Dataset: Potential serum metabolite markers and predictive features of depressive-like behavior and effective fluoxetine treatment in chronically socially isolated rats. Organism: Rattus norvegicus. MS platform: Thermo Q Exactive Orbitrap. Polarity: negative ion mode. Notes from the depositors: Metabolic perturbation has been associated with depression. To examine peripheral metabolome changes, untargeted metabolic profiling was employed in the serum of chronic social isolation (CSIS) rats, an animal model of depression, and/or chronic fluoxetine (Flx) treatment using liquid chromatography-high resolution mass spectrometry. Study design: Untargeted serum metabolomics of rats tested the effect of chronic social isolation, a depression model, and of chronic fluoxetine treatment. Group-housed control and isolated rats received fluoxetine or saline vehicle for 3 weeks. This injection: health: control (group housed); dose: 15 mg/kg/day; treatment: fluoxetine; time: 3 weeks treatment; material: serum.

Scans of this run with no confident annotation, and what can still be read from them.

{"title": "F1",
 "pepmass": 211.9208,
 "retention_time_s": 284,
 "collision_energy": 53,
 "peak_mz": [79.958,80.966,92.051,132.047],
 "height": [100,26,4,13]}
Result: Likely inorganic or metal-containing ion. The spectrum may be mixed.

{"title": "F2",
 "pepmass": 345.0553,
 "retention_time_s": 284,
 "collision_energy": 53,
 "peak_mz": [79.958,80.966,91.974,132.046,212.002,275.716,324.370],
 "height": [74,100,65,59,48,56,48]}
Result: Likely inorganic or metal-containing ion.

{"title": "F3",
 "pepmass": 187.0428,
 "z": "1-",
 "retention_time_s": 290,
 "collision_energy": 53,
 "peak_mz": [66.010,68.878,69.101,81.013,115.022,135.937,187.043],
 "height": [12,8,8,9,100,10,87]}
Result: Ranked ion formulas (unconfirmed): C8H11O3S- (39% of fragment height).

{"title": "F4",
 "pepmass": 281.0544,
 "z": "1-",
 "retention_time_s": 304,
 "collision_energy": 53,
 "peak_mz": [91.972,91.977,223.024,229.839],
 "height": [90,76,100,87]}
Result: Likely inorganic or metal-containing ion.

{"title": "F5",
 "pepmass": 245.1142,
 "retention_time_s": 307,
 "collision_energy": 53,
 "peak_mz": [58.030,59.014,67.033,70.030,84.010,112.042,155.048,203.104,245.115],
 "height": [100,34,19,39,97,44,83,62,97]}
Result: Mass differences fit C2H2O to 203.104. The spectrum may be mixed.

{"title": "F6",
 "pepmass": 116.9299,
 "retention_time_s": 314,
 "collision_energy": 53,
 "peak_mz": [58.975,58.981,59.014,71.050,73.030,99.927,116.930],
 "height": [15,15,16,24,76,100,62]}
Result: No annotation. The spectrum may be mixed.

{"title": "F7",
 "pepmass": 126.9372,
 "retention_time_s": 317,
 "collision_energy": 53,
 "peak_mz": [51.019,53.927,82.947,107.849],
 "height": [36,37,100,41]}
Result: Likely inorganic or metal-containing ion.

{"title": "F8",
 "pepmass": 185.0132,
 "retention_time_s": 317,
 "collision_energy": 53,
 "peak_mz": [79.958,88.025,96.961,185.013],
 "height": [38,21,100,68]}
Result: Best ion formula, uncertain: C4H11O4P2-. This scan alone may not settle the call.

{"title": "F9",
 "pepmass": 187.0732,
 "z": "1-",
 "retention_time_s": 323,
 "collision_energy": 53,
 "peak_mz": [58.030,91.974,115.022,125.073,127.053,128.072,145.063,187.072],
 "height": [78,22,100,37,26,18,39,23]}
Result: Ion formula C7H11N2O4-; adduct and structure open.

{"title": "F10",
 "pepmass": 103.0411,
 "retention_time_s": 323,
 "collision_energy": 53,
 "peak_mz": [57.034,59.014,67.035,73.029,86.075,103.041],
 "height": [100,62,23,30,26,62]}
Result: No confident match or formula.

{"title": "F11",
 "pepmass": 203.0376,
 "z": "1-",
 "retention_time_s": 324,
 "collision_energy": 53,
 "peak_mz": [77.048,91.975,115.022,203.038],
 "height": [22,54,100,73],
 "ann": ["","","C5H7OS- (C3H4O3 lost)","C8H11O4S- precursor"]}
Result: Best ion formula, uncertain: C8H11O4S-.

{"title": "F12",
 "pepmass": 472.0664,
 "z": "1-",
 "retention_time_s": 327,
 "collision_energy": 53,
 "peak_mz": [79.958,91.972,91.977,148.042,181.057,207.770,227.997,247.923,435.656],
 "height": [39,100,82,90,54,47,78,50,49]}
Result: Likely inorganic or metal-containing ion.

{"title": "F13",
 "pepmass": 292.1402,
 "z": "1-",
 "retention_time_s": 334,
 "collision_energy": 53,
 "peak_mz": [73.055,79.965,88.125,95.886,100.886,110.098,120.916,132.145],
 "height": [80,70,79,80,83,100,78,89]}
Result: Best ion formula, uncertain: C12H22NO7-. This scan alone may not settle the call. Much of the strong signal is not assigned to this ion.

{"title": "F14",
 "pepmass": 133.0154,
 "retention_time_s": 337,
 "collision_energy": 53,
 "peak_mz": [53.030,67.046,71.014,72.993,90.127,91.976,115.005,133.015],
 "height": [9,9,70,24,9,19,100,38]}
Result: Mass differences fit H2O to 115.005.

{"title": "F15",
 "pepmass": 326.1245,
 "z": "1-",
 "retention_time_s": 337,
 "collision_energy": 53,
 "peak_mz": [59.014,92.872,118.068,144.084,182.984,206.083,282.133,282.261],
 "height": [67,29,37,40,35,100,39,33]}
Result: Best ion formula, uncertain: C15H20NO7-. This scan alone may not settle the call.

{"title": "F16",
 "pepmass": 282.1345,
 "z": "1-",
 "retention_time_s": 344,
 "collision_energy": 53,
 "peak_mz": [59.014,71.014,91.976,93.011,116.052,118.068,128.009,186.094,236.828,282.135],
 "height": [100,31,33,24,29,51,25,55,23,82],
 "ann": ["C2H3O2-","C3H3O2-","","","C8H6N-","","","C12H12NO- (C2H8O4 lost)","","C14H20NO5- precursor"]}
Result: Best ion formula, uncertain: C14H20NO5-. This scan alone may not settle the call.

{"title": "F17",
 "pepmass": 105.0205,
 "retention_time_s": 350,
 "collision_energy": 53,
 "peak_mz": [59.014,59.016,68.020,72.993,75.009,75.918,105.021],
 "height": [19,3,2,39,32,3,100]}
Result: No annotation.

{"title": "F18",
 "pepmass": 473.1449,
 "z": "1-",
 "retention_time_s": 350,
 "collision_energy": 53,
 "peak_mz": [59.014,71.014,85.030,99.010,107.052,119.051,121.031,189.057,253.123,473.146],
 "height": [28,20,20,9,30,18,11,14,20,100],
 "ann": ["C2H3O2-","C3H3O2-","C4H5O2-","C4H3O3-","","C8H7O-","C7H5O2-","C11H9O3-","C17H17O2-","C24H25O10- precursor"]}
Result: Ion C24H25O10-, likely [M-H]- of C24H26O10; structure open.
Ranked candidates for C24H26O10 [M-H]-: Enterolactone 3''-glucuronide, O=C1OCC(Cc2cccc(OC3OC(C(=O)O)C(O)C(O)C3O)c2)C1Cc1cccc(O)c1, p=0.46; Enterolactone 3'-glucuronide, O=C1OCC(Cc2cccc(O)c2)C1Cc1cccc(OC2OC(C(=O)O)C(O)C(O)C2O)c1, p=0.21; something else, p=0.33

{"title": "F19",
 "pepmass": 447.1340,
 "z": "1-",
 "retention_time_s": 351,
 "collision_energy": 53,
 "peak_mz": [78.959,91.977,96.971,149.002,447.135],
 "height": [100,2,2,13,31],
 "ann": ["O3P-","","","C4H6O4P-","C19H29O8P2- precursor"]}
Result: Best ion formula, uncertain: C19H29O8P2-.
Ranked candidates for C19H30O8P2 [M-H]-: CC(C)(C)c1ccc(OP2(=O)OCC3(COP(=O)(O)OC3)CO2)c(C(C)(C)C)c1, p=0.47; something else, p=0.53

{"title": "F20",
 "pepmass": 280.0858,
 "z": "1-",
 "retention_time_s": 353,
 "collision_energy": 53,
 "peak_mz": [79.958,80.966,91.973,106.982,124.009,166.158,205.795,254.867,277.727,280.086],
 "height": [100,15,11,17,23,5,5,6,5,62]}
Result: Probably not a sample metabolite as such: calcium adduct ion, CaC12H18NO4-.

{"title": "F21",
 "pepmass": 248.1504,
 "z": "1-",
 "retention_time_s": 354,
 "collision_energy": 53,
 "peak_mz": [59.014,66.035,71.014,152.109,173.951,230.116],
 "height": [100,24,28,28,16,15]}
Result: Ranked ion formulas (unconfirmed): C11H22NO5- (88% of fragment height). The first would be C11H23NO5 as [M-H]-. If C11H22NO5-: assigned ions: 152.109 C9H14NO-, 71.014 C3H3O2-, 66.035 C4H4N-, 59.014 C2H3O2-.

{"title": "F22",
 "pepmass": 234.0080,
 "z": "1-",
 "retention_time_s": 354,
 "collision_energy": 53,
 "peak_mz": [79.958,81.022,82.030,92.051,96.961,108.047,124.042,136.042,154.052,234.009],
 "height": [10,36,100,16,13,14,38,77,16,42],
 "ann": ["","C4H3NO-•","C4H4NO-","C6H6N-","HO4S-","","C6H6NO2-","C7H6NO2- (H2O4S lost)","C7H8NO3- (SO3 lost)","C7H8NO6S- precursor"]}
Result: Best ion formula, uncertain: C7H8NO6S-.

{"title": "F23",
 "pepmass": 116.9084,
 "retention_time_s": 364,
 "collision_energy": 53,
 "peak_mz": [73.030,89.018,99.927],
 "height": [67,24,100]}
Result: Likely inorganic or metal-containing ion. This scan alone may not settle the call. The spectrum may be mixed.

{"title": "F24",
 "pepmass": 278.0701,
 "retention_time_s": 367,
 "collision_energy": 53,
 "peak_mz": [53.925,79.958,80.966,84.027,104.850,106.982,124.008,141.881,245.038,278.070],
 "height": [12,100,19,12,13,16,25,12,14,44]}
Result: Ranked ion formulas (unconfirmed): C10H16NO6S- (47% of fragment height). The first would be C10H17NO6S as [M-H]-. If C10H16NO6S-: main product ions: 124.008 C2H6NO3S-, 80.966 HO3S-.

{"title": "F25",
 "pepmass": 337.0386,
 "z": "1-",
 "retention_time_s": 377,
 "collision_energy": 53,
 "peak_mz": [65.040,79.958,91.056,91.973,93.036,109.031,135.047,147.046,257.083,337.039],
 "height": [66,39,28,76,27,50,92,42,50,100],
 "ann": ["C5H5-","","C7H7-","","C6H5O-","C6H5O2-","","C9H7O2-","C15H13O4- (SO3 lost)","C15H13O7S- precursor"]}
Result: Ion C15H13O7S-, likely [M-H]- of C15H14O7S; structure open.

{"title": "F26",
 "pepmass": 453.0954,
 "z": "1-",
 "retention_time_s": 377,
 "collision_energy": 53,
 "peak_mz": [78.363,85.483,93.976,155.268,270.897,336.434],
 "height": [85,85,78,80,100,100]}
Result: Best ion formula, uncertain: C21H22ClO9-. Another ion of the same compound would help confirm this. Much of the strong signal is not assigned to this ion.

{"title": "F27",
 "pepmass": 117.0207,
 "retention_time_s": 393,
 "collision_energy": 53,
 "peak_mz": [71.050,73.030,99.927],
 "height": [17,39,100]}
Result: Likely inorganic or metal-containing ion. This scan alone may not settle the call. The spectrum may be mixed.

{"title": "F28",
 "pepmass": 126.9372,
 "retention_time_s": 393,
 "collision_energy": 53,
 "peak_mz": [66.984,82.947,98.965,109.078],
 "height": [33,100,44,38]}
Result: Likely inorganic or metal-containing ion.

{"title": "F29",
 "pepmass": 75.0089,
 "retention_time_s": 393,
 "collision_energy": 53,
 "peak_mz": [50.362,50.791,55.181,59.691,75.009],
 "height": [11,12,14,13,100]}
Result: Best ion formula, uncertain: C2H3O3-. Possibly formed in the source.

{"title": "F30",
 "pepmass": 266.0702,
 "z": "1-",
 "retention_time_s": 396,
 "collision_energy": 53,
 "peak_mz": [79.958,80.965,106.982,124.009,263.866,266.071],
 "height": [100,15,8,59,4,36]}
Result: Probably not a sample metabolite as such: calcium adduct ion, CaC11H16NO4-.
